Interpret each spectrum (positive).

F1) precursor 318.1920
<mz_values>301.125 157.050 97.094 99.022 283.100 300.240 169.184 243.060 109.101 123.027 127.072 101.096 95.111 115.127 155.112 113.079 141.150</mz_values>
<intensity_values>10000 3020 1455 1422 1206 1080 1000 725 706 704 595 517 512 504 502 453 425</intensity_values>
Composition C15H28NO6+; not identified further. A better scan would help confirm this. Much of the strong signal is not assigned to this ion. Elutes at 358 s.

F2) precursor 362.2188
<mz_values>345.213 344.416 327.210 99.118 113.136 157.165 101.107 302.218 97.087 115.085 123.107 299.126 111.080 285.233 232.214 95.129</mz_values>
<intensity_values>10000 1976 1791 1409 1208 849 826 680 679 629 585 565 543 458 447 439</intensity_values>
Composition C17H32NO7+; not identified further. A better scan would help confirm this. Estimated probability 0.93. Elutes at 282 s.
Peak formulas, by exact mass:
- 99.118: C7H15+
- 111.080: C7H11O+

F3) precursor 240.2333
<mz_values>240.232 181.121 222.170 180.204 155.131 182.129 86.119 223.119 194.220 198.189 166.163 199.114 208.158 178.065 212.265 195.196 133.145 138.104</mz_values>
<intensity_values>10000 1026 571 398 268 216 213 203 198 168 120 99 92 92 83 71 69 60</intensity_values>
Ion formula probably C15H30NO+. Possibly formed in the source. Elutes at 428 s.

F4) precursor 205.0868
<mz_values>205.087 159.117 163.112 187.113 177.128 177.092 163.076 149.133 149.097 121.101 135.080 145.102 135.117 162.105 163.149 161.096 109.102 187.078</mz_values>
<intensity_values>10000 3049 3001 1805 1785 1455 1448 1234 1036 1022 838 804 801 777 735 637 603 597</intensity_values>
Ion formula probably C12H13O3+. A better scan would help confirm this. Elutes at 363 s.

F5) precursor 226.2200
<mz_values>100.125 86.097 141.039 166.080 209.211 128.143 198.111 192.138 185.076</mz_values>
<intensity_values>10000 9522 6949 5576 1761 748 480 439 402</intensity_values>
Unknown. Elutes at 437 s.

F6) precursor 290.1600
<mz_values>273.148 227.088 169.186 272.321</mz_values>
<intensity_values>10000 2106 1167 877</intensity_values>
Composition C13H24NO6+; not identified further. A better scan would help confirm this. Much of the strong signal is not assigned to this ion. Elutes at 318 s.

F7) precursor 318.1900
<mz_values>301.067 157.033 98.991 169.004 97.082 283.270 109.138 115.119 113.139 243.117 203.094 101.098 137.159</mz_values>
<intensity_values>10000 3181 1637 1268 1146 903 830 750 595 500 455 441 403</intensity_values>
Composition C15H28NO6+; not identified further. A better scan would help confirm this. Much of the strong signal is not assigned to this ion. Elutes at 311 s.

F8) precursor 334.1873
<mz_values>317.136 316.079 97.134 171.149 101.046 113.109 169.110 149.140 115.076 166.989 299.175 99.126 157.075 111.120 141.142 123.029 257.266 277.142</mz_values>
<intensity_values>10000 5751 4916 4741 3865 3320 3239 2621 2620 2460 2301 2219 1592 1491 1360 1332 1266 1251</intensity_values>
Small ions: 149.140 C5H17N4O+, 113.109 C6H13N2+. Elutes at 434 s.

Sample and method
Mass spectrometer: LTQ Velos ETD
Run details: method: lipidomics LC-MS/MS positive mode; run type: blank
Study: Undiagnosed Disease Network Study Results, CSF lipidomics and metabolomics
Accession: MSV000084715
